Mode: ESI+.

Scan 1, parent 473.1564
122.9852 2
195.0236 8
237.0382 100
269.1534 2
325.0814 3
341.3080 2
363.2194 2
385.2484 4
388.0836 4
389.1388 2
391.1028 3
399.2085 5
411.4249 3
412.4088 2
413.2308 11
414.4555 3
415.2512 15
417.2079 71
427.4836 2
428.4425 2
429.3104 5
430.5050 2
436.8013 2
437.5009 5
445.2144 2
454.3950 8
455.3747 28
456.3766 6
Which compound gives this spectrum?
Ion formula probably C23H26ClN4O5+. Retention 77.2 min.

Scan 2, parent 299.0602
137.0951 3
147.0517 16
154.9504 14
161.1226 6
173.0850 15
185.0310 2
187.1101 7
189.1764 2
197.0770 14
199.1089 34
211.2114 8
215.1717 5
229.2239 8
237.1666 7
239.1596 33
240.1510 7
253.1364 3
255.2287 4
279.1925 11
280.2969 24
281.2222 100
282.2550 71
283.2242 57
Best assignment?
Ion formula probably C12H16N2O3PS+. Some main peaks are unassigned, so the spectrum may be mixed. Retention 55.8 min.

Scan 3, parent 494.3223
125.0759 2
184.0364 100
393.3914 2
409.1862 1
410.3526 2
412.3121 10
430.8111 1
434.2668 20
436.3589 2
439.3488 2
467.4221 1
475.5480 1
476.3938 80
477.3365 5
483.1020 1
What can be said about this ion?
Ion formula probably C24H49NO7P+. Retention 14.5 min.
Peaks:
- 184.0364: C4H11NO5P+
- 434.2668: C21H41NO6P+

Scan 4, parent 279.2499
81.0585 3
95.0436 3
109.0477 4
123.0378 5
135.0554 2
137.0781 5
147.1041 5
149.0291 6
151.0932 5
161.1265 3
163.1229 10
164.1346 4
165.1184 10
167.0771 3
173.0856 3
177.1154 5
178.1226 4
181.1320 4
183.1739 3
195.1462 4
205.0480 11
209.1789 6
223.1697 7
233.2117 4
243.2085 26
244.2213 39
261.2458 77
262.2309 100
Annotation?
Ion formula probably C18H32NO+. What was isolated is the M+1 isotope of that ion. Retention 12.0 min.

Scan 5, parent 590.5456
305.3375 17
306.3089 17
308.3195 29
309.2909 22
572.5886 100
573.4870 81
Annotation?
Composition C36H73NNaO3+; not identified further. This ion alone may not settle the call. Retention 60.0 min.

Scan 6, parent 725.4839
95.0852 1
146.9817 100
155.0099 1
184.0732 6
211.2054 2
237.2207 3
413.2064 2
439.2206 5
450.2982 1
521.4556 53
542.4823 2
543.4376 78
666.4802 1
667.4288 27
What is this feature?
Ranked ion formulas (unconfirmed): C42H71NaO6P+, score 0.11. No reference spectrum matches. Retention 46.8 min.

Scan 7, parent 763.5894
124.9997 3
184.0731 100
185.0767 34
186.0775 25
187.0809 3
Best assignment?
Ion formula probably C41H84N2O8P+. Retention 55.9 min.
Peaks:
- 184.0731: C5H15NO4P+

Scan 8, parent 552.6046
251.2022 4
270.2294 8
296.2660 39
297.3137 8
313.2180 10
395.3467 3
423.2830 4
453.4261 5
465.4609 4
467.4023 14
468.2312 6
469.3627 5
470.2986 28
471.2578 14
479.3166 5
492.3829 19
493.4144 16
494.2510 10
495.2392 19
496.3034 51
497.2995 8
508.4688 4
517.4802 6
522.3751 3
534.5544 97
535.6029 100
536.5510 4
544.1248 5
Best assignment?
Ion formula probably C37H78NO+. Retention 89.4 min.

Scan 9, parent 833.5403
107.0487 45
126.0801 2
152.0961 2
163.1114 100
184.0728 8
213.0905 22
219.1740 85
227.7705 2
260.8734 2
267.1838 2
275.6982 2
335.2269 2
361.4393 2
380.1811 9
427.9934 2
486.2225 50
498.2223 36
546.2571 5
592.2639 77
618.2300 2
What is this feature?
By mass alone: 163.1114 C11H15O+, 107.0487 C7H7O+. Formula: undetermined. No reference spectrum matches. Retention 34.7 min.

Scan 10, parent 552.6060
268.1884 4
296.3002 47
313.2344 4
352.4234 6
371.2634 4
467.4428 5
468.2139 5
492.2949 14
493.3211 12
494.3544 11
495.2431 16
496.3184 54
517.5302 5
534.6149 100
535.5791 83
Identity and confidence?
Ion formula probably C37H78NO+. Retention 77.9 min.

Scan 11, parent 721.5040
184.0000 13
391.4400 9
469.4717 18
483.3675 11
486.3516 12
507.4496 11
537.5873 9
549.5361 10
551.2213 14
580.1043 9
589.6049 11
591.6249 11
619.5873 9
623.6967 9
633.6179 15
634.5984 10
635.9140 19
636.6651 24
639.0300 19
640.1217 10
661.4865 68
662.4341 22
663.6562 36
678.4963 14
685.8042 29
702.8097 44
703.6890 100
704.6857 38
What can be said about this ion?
Mass differences fit C3H9N to 662.4341, C2H4O2 to 661.4865. Formula: undetermined. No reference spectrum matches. Retention 88.6 min.

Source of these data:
Source: Homo sapiens
Instrument: LTQ Orbitrap Velos
Preparation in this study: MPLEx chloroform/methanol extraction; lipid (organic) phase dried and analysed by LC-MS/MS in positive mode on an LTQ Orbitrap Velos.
Run details: treatment: icMERS-CoV infection; method: lipidomics, positive mode; material: Calu-3 2B4 cells; time: 18 hours
Data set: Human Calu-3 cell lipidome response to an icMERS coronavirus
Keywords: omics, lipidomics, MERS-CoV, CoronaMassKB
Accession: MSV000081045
